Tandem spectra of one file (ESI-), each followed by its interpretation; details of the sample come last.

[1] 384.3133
340.324 999 C21H42NO2- (loss of CO2)
296.318 105
322.334 86
-> Best ion formula, uncertain: C22H42NO4-. Estimated probability 0.86. RT 103.2 min. Energy setting: 35.
Possible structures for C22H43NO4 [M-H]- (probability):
- 2-(octadecylamino)butanedioic acid, CCCCCCCCCCCCCCCCCCNC(CC(=O)O)C(=O)O 18%
- 2-(heptadecan-2-ylamino)pentanedioic acid, CCCCCCCCCCCCCCCC(C)NC(CCC(=O)O)C(=O)O 8%
- none of these 74%

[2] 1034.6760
1016.667 999 C53H90N7O12- (loss of H2O)
1017.716 687
692.569 188
998.647 144 C53H88N7O11- (loss of 2 H2O)
999.671 116
693.606 114
339.268 77
452.463 53 C28H58N3O-
776.505 28
665.465 25
794.444 25
453.406 23
777.547 23
859.696 22
-> Tentatively Surfactin C, CC(C)CCCCCCCCCC1CC(O)=NC(CCC(=O)O)C(O)=NC(CC(C)C)C(O)=NC(CC(C)C)C(O)=NC(C(C)C)C(O)=NC(CC(=O)O)C(O)=NC(CC(C)C)C(O)=NC(CC(C)C)C(=O)O1 or a related isomer (C53H93N7O13, [M-H]-). Estimated probability 0.54. RT 102.9 min. Energy setting: 35.
Possible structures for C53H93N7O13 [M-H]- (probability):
- Surfactin C, CC(C)CCCCCCCCCC1CC(O)=NC(CCC(=O)O)C(O)=NC(CC(C)C)C(O)=NC(CC(C)C)C(O)=NC(C(C)C)C(O)=NC(CC(=O)O)C(O)=NC(CC(C)C)C(O)=NC(CC(C)C)C(=O)O1 54%
- CCC(C)CCCCCCCCC1CC(O)=NC(CCC(=O)O)C(O)=NC(CC(C)C)C(O)=NC(CC(C)C)C(O)=NC(C(C)C)C(O)=NC(CC(=O)O)C(O)=NC(CC(C)C)C(O)=NC(CC(C)C)C(=O)O1 4%
- none of these 42%

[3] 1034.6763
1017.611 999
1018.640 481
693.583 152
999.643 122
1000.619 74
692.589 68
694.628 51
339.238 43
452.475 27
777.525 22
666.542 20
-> Best ion formula, uncertain: C53H92N7O13-. Much of the strong signal is not assigned to this ion. RT 102.5 min. Energy setting: 35.

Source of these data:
Listed for the study as a whole: food metagenome, blank sample
MS platform: LTQ-FT (Thermo Fisher Scientific)
This injection: food: Natto; organism: food metagenome
Title: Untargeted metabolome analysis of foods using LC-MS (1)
